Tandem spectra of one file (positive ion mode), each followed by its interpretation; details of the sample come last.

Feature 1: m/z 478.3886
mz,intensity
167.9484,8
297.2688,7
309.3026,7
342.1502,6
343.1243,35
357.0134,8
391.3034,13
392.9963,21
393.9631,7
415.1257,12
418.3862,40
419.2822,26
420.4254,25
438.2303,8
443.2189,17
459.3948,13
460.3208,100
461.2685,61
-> Ion formula probably C29H52NO4+. A better scan would help confirm this. Some main peaks are unassigned, so the spectrum may be mixed. RT 33.9 min.

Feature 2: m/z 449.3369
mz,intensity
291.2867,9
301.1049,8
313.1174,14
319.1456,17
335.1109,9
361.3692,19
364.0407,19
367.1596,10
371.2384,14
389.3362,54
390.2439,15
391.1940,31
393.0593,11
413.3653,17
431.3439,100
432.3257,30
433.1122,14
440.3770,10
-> Ion formula probably C26H45N2O4+. A better scan would help confirm this. Some main peaks are unassigned, so the spectrum may be mixed. RT 34.0 min.

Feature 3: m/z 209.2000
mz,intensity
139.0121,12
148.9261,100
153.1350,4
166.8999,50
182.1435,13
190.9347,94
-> Likely siloxane background ion. A better scan would help confirm this. Confidence 0.82. RT 34.0 min.

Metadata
Species: Homo sapiens
Mass spectrometer: LTQ Velos ETD
Clinical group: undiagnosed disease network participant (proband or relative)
Method: LC-MS/MS lipidomics, positive mode
Material: blood plasma
Data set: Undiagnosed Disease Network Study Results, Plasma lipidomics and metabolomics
